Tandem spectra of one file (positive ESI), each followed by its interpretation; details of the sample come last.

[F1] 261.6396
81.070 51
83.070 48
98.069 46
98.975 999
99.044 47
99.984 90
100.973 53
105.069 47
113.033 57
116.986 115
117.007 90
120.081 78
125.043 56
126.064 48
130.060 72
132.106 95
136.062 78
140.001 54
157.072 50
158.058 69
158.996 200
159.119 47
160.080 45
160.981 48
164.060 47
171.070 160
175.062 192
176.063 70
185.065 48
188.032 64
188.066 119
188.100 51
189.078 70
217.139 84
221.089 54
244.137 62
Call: Likely inorganic or metal-containing ion. This scan alone may not settle the call. It comes off at 4.7 min.

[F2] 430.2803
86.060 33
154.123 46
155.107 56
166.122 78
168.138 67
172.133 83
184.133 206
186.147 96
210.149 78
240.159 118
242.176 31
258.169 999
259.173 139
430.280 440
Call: Tentative composition C23H36N5O3+. This scan alone may not settle the call. It comes off at 4.7 min.
Annotated peaks: 430.280: C23H36N5O3+ precursor; 258.169: C14H20N5+; 240.159: C13H22NO3+; 210.149: C12H20NO2+; 186.147: C10H20NO2+; 184.133: C10H18NO2+; 172.133: C9H18NO2+; 168.138: C10H18NO+; 166.122: C10H16NO+; 155.107: C9H15O2+; 154.123: C9H16NO+

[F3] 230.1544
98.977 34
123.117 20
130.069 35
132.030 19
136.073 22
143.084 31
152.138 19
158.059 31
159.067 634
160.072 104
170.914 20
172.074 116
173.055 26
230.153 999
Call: C15H20NO+; most likely C15H19NO as [M+H]+. No structure assigned. Class: Quinolines and derivatives. This scan alone may not settle the call. It comes off at 4.7 min.
Annotated peaks: 230.153: C15H20NO+ precursor; 172.074: C11H10NO+ (loss of C4H10); 158.059: C10H8NO+ (loss of C5H12); 143.084: C11H11+ (loss of C4H9NO)
Possible structures for C15H19NO [M+H]+ (probability): 0.15 2-hexyl-1H-quinolin-4-one, CCCCCCc1cc(=O)c2ccccc2[nH]1 (in silico); 0.06 2-(2,3-dimethylbutyl)quinoline-4-one, CC(C)C(C)Cc1cc(=O)c2ccccc2[nH]1; 0.79 not listed

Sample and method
Source: Pseudomonas aeruginosa
Mass spectrometer: impact
Study design: Pseudomonas aeruginosa PAO1 was grown statically for 72 h in nine artificial sputum media formulations and LB to compare secondary metabolite production. Each medium had growth wells and cell-free control wells. A follow-up compared SCFM1 with SCFM1 plus porcine gastric mucin.
Porcine gastric mucin % w/v: 0.5
Time: 72 h
Setting: static 24-well plate, 37 C
Medium: Soothill artificial sputum medium
Strain: PAO1
Project: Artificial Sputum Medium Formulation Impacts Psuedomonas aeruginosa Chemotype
Tags: artificial sputum medium, ASM, Biofilm
